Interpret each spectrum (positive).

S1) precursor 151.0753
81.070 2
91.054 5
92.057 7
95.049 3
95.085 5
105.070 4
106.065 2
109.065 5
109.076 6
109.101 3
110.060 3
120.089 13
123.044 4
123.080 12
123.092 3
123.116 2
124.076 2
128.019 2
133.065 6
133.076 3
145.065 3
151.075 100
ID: Composition C9H11O2+; not identified further. This scan alone may not settle the call. Eluted at 0.9 min.

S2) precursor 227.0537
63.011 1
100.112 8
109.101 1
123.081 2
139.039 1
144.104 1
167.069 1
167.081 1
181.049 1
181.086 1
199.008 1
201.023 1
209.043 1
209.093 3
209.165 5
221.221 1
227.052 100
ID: Precursor loses H2O to 209.043, CH2O2 to 181.049. Small ions: 139.039 C7H7O3+, 123.081 C8H11O+. Eluted at 0.9 min.

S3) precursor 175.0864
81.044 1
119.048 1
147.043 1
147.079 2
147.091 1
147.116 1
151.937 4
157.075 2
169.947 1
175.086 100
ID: Composition C10H11N2O+; not identified further. This scan alone may not settle the call. Eluted at 1.4 min.

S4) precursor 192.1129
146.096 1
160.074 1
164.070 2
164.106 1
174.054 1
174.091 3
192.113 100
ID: Ion formula probably C10H14N3O+. This ion alone may not settle the call. Eluted at 1.5 min.

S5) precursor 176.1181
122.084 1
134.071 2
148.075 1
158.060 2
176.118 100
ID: Ion formula probably C9H19OS+. What was isolated is the M+1 isotope of that ion. Eluted at 2.1 min.

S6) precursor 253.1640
59.050 26 "C3H7O+ (C8H18O5 lost)"
89.059 66 "C4H9O2+ (C7H16O4 lost)"
103.075 100 "C5H11O2+ (C6H14O4 lost)"
107.070 5 "C4H11O3+ (C7H14O3 lost)"
133.086 41 "C6H13O3+ (C5H12O3 lost)"
147.101 15 "C7H15O3+ (C4H10O3 lost)"
177.112 6 "C8H17O4+ (C3H8O2 lost)"
193.085 4
207.100 6
235.094 7
235.144 11
ID: Likely 2,5,8,11,14-Pentaoxahexadecan-16-ol, COCCOCCOCCOCCOCCO (C11H24O6, [M+H]+). (p = 0.81). Eluted at 3.0 min.
Candidates for C11H24O6 [M+H]+, with the chance of each: 0.81 2,5,8,11,14-Pentaoxahexadecan-16-ol, COCCOCCOCCOCCOCCO; 0.19 other

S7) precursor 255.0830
195.062 100 "C8H12NaO4+ (C2H4O2 lost)"
255.084 38 "precursor"
ID: Ion formula probably C10H16NaO6+. (p = 0.89). Eluted at 3.6 min.

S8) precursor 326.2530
59.045 8
59.050 25 "C3H7O+"
89.023 11 "C3H5O3+"
89.059 96 "C4H9O2+"
96.044 12
101.059 22 "C5H9O2+"
103.075 100 "C5H11O2+"
107.070 15 "C4H11O3+"
110.059 13
114.091 13
117.090 15 "C6H13O2+"
121.064 11 "C8H9O+"
133.085 10 "C6H13O3+ (C9H23NO3 lost)"
137.059 21 "C8H9O2+ (C7H27NO4 lost)"
147.101 71 "C7H15O3+ (C8H21NO3 lost)"
149.095 11 "C10H13O+ (C5H23NO5 lost)"
161.116 25 "C8H17O3+ (C7H19NO3 lost)"
164.081 8
165.111 22 "C7H17O4+ (C8H19NO2 lost)"
167.069 11
168.064 8
205.143 14
220.096 12
220.133 14
223.153 23 "C10H23O5+ (C5H13NO lost)"
266.102 13
281.195 62 "C13H29O6+ (C2H7N lost)"
284.127 8
290.138 14
294.099 14
294.173 8
308.089 19
308.119 19
308.144 14
308.185 13
308.224 9
ID: Ion formula probably C15H36NO6+. This spectrum alone may not be enough to confirm it. (p = 0.65). Eluted at 3.8 min.

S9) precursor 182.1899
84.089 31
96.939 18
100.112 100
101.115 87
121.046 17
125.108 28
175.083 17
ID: Composition C12H24N+; not identified further. Much of the strong signal is not assigned to this ion. Eluted at 4.0 min.

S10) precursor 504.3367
73.064 38 "C4H9O+"
87.044 8 "C4H7O2+"
89.059 79 "C4H9O2+"
107.070 7 "C4H11O3+"
117.090 100 "C6H13O2+"
133.085 78 "C6H13O3+"
161.117 21 "C8H17O3+"
177.112 16 "C8H17O4+"
ID: [M+NH4]+ of C22H46O11; best candidate, uncertain: CCOCCOCCOCCOCCOCCOCCOCCOCCOCCOCCO. (p = 0.62). Eluted at 4.7 min.
Candidates for C22H46O11 [M+NH4]+, with the chance of each: 0.62 CCOCCOCCOCCOCCOCCOCCOCCOCCOCCOCCO; 0.38 other

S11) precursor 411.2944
59.047 13
59.050 53 "C3H7O+"
99.080 7 "C6H11O+"
101.059 8 "C5H9O2+"
103.075 100 "C5H11O2+"
115.075 22 "C6H11O2+"
116.079 5
117.091 29 "C6H13O2+"
123.080 5 "C8H11O+"
161.117 18 "C8H17O3+"
167.070 4 "C9H11O3+"
175.133 4 "C9H19O3+"
193.050 4
209.079 6
211.057 5
231.084 6
239.089 7
263.126 4
277.140 4
279.121 5
307.115 5
307.152 5
351.140 7
351.178 5
379.132 7
393.185 5
393.276 5
ID: C20H43O8+; most likely C20H42O8 as [M+H]+. No structure assigned. (p = 0.89). Eluted at 6.0 min.

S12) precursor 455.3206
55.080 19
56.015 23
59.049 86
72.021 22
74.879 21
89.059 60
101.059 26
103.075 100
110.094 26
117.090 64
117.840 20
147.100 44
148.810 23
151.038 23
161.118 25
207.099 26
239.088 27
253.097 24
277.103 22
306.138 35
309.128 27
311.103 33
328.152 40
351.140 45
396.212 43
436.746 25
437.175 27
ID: Ion formula probably C22H47O9+. Eluted at 6.0 min.

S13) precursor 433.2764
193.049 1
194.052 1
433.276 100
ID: Composition C20H42NaO8+; not identified further. This ion alone may not settle the call. Eluted at 6.0 min.

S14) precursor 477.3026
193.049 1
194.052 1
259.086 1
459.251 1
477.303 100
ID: Ion formula probably C22H46NaO9+. This ion alone may not settle the call. Eluted at 6.1 min.

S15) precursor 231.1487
96.080 5 "C6H10N+ (C8H9NO lost)"
119.049 100 "C8H7O+ (C6H12N2 lost)"
120.052 4
231.150 56 "precursor"
ID: C14H19N2O+; most likely C14H18N2O as [M+H]+. No structure assigned. (p = 0.89). Eluted at 6.2 min.

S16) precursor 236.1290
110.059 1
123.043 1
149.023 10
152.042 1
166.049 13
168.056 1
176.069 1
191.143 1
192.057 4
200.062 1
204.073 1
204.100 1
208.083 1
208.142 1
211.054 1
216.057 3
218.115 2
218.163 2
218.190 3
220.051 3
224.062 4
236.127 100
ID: Small ions: 123.043 C7H7O2+, 110.059 C6H8NO+. Eluted at 6.2 min.

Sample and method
Source given for the study: environmental samples
Acquired on: LTQ Orbitrap Elite
Run details: material: sea spray aerosol on filter
Title: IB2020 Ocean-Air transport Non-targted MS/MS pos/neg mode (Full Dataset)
